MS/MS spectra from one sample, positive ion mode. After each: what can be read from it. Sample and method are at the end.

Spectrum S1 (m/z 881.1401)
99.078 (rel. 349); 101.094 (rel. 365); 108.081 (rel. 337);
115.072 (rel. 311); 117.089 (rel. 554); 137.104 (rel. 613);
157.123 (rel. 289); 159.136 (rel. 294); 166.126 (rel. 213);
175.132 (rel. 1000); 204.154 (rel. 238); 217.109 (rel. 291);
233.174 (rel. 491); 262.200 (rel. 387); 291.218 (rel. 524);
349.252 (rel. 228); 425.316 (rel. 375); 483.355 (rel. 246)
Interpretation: By mass alone: 108.081 C7H10N+. No confident formula. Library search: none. Eluted at 6.9 min.

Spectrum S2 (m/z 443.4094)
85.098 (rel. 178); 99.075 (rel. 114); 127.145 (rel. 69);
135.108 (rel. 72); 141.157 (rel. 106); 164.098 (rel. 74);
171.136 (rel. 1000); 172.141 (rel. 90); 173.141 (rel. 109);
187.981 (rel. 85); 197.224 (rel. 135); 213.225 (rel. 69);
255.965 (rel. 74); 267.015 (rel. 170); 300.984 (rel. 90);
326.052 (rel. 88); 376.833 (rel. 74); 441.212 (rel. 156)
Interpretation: Best ion formula, uncertain: C27H55O4+. Confidence 0.59. Eluted at 7.3 min.
Peak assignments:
171.136: C10H19O2+
197.224: C14H29+

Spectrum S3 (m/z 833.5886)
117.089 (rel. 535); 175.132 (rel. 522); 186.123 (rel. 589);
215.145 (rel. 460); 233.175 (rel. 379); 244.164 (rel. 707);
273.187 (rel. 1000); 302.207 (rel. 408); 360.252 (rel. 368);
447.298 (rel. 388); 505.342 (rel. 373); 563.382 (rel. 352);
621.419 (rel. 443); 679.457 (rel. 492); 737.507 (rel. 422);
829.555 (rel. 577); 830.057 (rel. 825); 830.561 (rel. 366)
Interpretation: Best ion formula, uncertain: C48H83NO8P+. The selected precursor is its M+1 isotope peak. Confidence 0.55. Eluted at 6.5 min.

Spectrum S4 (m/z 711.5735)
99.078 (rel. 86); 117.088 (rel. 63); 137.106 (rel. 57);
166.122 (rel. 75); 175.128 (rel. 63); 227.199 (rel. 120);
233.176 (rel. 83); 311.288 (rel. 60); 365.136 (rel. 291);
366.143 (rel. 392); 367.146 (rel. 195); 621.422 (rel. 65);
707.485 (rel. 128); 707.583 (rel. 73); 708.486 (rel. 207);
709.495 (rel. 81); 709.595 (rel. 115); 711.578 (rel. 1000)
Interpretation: Best ion formula, uncertain: C42H79O8+. This ion alone may not settle the call. Eluted at 6.8 min.

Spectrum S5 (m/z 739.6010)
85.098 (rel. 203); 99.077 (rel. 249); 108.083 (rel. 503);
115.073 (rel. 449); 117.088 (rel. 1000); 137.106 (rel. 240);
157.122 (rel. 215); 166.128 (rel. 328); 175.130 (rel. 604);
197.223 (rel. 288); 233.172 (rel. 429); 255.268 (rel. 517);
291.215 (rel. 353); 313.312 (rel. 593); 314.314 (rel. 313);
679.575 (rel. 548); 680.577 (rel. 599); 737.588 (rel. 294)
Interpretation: Neutral losses: C2H4O2 to 679.575. No confident formula. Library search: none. Eluted at 6.8 min.

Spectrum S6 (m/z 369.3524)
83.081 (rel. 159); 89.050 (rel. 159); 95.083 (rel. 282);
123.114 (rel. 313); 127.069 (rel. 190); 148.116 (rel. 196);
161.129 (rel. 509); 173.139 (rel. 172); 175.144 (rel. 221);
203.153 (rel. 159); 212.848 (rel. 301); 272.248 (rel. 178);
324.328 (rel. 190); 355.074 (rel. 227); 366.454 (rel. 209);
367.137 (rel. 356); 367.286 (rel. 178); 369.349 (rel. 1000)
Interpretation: Ion formula C27H45+; adduct and structure open. This scan alone may not settle the call. Eluted at 7.0 min.

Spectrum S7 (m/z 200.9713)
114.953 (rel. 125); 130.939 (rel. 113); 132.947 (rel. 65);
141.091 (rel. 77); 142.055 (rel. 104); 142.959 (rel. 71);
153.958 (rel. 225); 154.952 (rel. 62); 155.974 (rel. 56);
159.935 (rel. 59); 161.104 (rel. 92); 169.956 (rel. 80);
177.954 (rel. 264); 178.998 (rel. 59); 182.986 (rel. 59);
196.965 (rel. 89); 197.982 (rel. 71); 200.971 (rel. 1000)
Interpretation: Likely inorganic or metal-containing ion. This scan alone may not settle the call. Confidence 0.78. Eluted at 7.4 min.

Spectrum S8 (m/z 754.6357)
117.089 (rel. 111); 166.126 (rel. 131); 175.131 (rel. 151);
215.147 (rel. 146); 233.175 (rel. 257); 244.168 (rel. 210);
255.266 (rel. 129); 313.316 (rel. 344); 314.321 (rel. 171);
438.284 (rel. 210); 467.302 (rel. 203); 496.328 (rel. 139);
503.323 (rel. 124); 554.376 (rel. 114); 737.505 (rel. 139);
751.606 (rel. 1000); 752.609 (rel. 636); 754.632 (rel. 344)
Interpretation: Best ion formula, uncertain: C41H88NO10+. This ion alone may not settle the call. Much of the strong signal is not assigned to this ion. Eluted at 7.0 min.

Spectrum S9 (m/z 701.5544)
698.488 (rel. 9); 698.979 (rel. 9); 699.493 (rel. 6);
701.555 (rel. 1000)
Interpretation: Best ion formula, uncertain: C38H78NaO9+. This ion alone may not settle the call. Eluted at 6.8 min.

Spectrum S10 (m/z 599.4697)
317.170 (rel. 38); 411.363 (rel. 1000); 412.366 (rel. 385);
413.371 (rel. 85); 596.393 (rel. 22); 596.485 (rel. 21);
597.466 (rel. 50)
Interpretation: Ion C38H63O5+, likely [M+H]+ of C38H62O5; structure open. Confidence 0.71. Eluted at 6.6 min.
Peak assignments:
411.363: C29H47O+
Ranked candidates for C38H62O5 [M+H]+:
CCC(CCC(C)C1CCC2C3C(=O)C=C4CC(OC(=O)CCCCCCCC(=O)O)CCC4(C)C3CCC12C)C(C)C (in silico) 15%
not listed 85%

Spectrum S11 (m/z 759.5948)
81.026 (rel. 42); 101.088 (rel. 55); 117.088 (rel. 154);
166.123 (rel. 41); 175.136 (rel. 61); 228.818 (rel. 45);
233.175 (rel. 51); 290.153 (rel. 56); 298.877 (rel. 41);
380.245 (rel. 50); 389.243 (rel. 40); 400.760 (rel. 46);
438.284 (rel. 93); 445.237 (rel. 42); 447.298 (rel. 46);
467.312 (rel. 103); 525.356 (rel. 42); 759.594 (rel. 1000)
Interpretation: Best ion formula, uncertain: C41H84NaO10+. This ion alone may not settle the call. Eluted at 6.9 min.

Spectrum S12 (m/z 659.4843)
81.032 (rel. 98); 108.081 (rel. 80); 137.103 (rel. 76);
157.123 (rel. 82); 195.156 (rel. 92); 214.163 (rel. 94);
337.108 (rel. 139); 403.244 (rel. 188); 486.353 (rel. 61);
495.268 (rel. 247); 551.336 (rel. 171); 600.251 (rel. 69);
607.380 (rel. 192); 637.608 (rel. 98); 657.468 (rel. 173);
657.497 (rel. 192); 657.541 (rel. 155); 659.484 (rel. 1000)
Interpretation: By mass alone: 157.123 C9H17O2+, 108.081 C7H10N+. No confident formula. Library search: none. Eluted at 6.6 min.

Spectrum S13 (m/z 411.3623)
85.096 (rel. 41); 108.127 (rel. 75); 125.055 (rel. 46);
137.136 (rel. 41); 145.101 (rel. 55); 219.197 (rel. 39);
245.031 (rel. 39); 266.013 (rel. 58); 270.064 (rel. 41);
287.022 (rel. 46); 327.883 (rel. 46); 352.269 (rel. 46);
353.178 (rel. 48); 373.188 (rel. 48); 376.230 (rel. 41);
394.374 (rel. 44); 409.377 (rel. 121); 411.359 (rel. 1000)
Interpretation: Best ion formula, uncertain: C29H47O+. This scan alone may not settle the call. Eluted at 6.6 min.

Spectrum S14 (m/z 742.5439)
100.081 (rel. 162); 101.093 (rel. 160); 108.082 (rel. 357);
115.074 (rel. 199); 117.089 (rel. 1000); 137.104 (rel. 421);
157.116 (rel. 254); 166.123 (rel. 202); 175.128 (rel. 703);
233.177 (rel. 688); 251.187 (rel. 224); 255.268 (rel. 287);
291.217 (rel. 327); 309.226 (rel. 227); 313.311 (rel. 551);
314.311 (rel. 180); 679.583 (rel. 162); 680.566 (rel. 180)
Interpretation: By mass alone: 166.123 C10H16NO+, 108.082 C7H10N+. No confident formula. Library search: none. Eluted at 6.8 min.

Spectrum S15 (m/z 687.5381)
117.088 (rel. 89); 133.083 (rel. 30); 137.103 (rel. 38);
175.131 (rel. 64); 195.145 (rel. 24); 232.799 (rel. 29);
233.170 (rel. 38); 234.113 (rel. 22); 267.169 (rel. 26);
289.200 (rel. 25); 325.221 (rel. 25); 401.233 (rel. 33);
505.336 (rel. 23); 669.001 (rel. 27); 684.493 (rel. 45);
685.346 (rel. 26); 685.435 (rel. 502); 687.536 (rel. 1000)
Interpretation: Best ion formula, uncertain: C37H76NaO9+. This ion alone may not settle the call. Eluted at 6.5 min.

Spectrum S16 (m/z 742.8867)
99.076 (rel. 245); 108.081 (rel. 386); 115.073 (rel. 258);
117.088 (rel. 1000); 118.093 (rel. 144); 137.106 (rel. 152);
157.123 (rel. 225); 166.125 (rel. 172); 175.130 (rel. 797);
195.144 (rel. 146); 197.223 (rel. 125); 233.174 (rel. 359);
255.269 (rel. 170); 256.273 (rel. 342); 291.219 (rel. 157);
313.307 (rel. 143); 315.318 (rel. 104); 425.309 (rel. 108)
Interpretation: By mass alone: 108.081 C7H10N+. No confident formula. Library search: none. Eluted at 7.0 min.

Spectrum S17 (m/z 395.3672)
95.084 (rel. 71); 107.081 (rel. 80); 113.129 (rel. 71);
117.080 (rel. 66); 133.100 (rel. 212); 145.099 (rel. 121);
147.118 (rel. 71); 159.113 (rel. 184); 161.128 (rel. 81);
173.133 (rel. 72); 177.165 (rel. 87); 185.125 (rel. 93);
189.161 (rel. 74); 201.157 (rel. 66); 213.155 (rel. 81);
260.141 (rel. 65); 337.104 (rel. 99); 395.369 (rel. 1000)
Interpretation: Best ion formula, uncertain: C29H47+. This scan alone may not settle the call. Eluted at 6.7 min.

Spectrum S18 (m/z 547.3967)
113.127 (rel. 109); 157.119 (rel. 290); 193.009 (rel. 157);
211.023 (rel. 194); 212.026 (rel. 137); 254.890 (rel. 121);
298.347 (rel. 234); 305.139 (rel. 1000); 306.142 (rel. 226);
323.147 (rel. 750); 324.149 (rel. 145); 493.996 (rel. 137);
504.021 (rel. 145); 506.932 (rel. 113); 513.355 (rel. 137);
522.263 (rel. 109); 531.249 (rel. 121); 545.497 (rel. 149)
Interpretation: Best ion formula, uncertain: C33H55O6+. Much of the strong signal is not assigned to this ion. Eluted at 7.2 min.

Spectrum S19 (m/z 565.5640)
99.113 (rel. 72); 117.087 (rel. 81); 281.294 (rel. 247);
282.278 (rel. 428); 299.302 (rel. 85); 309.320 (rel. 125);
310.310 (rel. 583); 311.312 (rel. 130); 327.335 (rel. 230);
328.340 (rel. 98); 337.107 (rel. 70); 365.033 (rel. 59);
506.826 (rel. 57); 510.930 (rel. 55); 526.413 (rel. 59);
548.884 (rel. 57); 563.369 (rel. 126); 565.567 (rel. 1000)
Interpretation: Best ion formula, uncertain: C36H73N2O2+. Confidence 0.58. Eluted at 7.3 min.
Peak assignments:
281.294: C18H37N2+
282.278: C18H36NO+
299.302: C18H39N2O+
310.310: C20H40NO+
327.335: C20H43N2O+
565.567: C36H73N2O2+ precursor
Ranked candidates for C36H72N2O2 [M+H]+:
N-[2-(hexadecanoylamino)ethyl]octadecanamide, CCCCCCCCCCCCCCCCCC(=O)NCCNC(=O)CCCCCCCCCCCCCCC 20%
N-[4-(hexadecanoylamino)butyl]hexadecanamide, CCCCCCCCCCCCCCCC(=O)NCCCCNC(=O)CCCCCCCCCCCCCCC 15%
not listed 65%

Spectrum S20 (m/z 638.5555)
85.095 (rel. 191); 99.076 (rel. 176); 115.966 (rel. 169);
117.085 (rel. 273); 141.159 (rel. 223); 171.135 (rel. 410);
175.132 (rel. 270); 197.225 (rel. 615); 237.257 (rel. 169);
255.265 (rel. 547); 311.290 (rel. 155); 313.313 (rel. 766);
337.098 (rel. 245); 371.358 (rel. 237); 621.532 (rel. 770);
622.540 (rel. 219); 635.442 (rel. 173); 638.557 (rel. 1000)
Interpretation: Best ion formula, uncertain: C35H76NO8+. This ion alone may not settle the call. Eluted at 6.6 min.

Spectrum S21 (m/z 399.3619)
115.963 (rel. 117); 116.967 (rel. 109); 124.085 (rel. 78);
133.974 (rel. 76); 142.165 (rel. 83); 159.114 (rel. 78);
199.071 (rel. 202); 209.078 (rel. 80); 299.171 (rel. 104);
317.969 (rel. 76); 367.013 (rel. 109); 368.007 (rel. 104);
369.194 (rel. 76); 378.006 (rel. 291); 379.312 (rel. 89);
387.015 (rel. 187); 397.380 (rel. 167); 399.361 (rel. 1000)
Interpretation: Best ion formula, uncertain: C28H47O+. This scan alone may not settle the call. Eluted at 7.0 min.

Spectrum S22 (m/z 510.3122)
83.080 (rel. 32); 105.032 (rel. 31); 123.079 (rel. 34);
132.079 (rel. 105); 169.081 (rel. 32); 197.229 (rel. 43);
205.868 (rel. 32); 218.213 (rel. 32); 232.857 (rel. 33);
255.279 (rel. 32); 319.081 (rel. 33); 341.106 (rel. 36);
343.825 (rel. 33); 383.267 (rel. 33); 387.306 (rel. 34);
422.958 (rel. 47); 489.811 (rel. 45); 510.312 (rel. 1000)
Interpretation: Best ion formula, uncertain: C33H40N3O2+. This scan alone may not settle the call. Eluted at 7.2 min.

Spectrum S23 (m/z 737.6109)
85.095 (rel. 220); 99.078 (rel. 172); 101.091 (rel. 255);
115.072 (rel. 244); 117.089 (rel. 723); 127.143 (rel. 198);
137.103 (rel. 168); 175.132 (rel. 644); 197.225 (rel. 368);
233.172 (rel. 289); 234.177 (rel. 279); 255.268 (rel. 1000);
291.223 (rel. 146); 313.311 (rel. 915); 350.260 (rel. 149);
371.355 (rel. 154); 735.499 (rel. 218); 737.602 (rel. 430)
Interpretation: Ion C41H85O10+, likely [M+H]+ of C41H84O10; structure open. Confidence 0.73. Eluted at 6.9 min.
Peak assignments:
175.132: C9H19O3+
197.225: C14H29+
233.172: C12H25O4+
255.268: C17H35O+
313.311: C20H41O2+
737.602: C41H85O10+ precursor
Ranked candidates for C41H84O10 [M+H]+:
CCCCCCCCCCCCCCOCC(C)OCC(C)OCC(C)OCC(C)OCC(C)OCC(C)OCC(C)OCC(C)OCC(C)O (in silico) 13%
not listed 87%

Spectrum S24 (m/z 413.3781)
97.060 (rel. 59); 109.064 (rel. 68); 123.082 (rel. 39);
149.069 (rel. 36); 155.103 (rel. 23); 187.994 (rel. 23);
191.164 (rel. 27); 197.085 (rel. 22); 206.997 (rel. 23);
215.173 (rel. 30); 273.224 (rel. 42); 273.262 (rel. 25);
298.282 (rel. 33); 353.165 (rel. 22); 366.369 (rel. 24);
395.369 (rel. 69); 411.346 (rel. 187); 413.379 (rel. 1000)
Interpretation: Best ion formula, uncertain: C29H49O+. Eluted at 7.2 min.

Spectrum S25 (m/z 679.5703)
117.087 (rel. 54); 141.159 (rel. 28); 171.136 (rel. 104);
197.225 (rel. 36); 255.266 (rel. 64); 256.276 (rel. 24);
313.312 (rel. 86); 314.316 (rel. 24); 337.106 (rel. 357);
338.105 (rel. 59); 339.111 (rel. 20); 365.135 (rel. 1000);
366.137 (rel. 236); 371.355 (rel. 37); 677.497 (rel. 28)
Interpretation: Best ion formula, uncertain: C38H79O9+. Eluted at 6.7 min.

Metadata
Source: Homo sapiens
Acquired on: maXis
Clinical group: healthy
Material: skin
Title: DrugMetabolism
Keywords: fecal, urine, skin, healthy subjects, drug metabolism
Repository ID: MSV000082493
